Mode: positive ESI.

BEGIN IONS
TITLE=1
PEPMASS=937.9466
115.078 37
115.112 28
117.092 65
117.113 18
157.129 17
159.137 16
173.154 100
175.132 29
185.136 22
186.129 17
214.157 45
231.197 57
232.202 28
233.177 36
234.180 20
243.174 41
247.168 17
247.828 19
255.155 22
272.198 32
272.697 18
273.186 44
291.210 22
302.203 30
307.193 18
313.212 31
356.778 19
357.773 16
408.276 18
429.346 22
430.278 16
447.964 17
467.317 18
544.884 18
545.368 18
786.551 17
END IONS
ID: Low-mass fragments fit 173.154 C10H21O2+, 117.113 C4H13N4+, 117.092 C6H13O2+. Eluted at 11.1 min.

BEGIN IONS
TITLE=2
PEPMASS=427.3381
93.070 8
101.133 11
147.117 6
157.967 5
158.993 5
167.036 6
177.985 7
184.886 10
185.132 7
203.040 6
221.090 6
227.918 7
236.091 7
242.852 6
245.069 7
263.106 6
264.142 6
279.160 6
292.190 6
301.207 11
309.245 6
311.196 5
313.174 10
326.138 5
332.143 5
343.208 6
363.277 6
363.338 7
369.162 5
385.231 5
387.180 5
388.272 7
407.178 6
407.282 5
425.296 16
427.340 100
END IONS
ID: Low-mass fragments fit 147.117 C11H15+, 93.070 C7H9+. Eluted at 8.6 min.

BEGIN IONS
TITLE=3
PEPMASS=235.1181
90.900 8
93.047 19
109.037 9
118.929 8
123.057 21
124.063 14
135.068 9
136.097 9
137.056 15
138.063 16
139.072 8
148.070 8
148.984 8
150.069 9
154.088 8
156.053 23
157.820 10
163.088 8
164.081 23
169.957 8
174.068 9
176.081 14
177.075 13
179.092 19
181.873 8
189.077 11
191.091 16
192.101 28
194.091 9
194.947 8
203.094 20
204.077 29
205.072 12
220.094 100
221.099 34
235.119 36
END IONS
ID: Likely epirizole, COc1cc(C)nc(-n2nc(C)cc2OC)n1 (C11H14N4O2, [M+H]+). A better scan would help confirm this. Estimated probability 0.77. Eluted at 3.7 min.
Structure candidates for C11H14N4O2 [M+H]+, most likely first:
- 0.77 epirizole, COc1cc(C)nc(-n2nc(C)cc2OC)n1
- 0.04 COc1cc(C)nc(-n2nc(OC)cc2C)n1
- 0.19 none of these
Annotated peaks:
- m/z 124.063 C6H8N2O+•
- m/z 164.081 C8H10N3O+ (C3H5NO lost)
- m/z 176.081 C9H10N3O+ (C2H5NO lost)
- m/z 179.092 C8H11N4O+ (C3H4O lost)
- m/z 189.077 C9H9N4O+ (C2H6O lost)
- m/z 204.077 C10H10N3O2+ (CH5N lost)
- m/z 205.072 C9H9N4O2+ (C2H6 lost)
- m/z 220.094 C10H12N4O2+•
- m/z 235.119 C11H15N4O2+ precursor

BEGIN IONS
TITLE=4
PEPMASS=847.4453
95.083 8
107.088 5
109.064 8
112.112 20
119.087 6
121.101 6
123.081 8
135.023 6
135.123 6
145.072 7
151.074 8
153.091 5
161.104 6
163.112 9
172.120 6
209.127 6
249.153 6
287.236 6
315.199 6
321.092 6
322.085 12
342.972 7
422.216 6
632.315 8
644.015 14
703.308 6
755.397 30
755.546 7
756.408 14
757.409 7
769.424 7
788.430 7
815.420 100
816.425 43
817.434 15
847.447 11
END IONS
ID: C46H63N4O11+; most likely C46H62N4O11 as [M+H]+. No structure assigned. Likely class: Naphthofurans. Estimated probability 0.80. Eluted at 5.3 min.
Structure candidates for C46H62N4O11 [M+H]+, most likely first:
- 0.05 Rifabutin (Mycobutin), COC1C=COC2(C)Oc3c(C)c(O)c4c(O)c(c5c(c4c3C2=O)=NC2(CCN(CC(C)C)CC2)N=5)NC(=O)C(C)=CC=CC(C)C(O)C(C)C(O)C(C)C(OC(C)=O)C1C
- 0.04 COC1C=COC2(C)Oc3c(C)c(O)c4c(O)c(c5c(c4c3C2=O)=NC2(CCN(CC(C)C)CC2)N=5)NC(=O)C(C)=CC=CC(C)C(O)C(C)C(OC(C)=O)C(C)C(O)C1C
- 0.04 CCC(C)N1CCC2(CC1)N=c1c3c(O)c4c(O)c(C)c5c(c4c1=N2)C(=O)C(C)(OC=CC(OC)C(C)C(OC(C)=O)C(C)C(O)C(C)C(O)C(C)C=CC=C(C)C(=O)N3)O5
- 0.03 Rifabutin, COC1C=COC2(C)Oc3c(C)c(O)c4c(O)c(c5c(c4c3C2=O)NC2(CCN(CC(C)C)CC2)N=5)=NC(=O)C(C)=CC=CC(C)C(O)C(C)C(O)C(C)C(OC(C)=O)C1C
- 0.84 none of these
Annotated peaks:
- m/z 109.064 C7H9O+
- m/z 112.112 C7H14N+
- m/z 121.101 C9H13+
- m/z 123.081 C8H11O+
- m/z 135.123 C4H15N4O+
- m/z 145.072 C4H9N4O2+
- m/z 151.074 C9H11O2+
- m/z 153.091 C9H13O2+
- m/z 163.112 C11H15O+
- m/z 209.127 C11H17N2O2+
- m/z 287.236 C20H31O+
- m/z 322.085 C22H12NO2+
- m/z 422.216 C22H32NO7+
- m/z 632.315 C32H46N3O10+
- m/z 703.308 C40H47O11+ (C6H16N4 lost)
- m/z 769.424 C42H61N2O11+ (C4H2N2 lost)
- m/z 815.420 C45H59N4O10+ (CH4O lost)
- m/z 817.434 C45H61N4O10+ (CH2O lost)
- m/z 847.447 C46H63N4O11+ precursor

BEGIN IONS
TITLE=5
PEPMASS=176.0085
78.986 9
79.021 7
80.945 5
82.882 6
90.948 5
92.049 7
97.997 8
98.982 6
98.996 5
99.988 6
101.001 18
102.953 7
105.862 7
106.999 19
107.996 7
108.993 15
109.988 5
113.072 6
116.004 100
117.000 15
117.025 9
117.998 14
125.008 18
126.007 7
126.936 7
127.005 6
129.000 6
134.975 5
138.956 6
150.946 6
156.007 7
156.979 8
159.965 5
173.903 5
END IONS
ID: Low-mass fragments fit 92.049 C6H6N+. Eluted at 0.3 min.

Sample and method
Acquired on: maXis
Preparation in this study: 137 standards mixed equimolar at 10 uM, diluted 1:10 to 100 pM, injected in triplicate with washes; Bruker maXis, positive mode.
Study design: A mixture of 137 standards at equimolar concentration was serially diluted 1:10 from 10 uM to 100 pM to build a calibration curve. Each sample was injected three times in positive mode, with blanks and solvent washes between runs.
Method: maXis, positive mode
Dose: 10nM
Material: 137 standards mixture
Run type: standard
Data set: 137 Standards maXis No Background Positive
MassIVE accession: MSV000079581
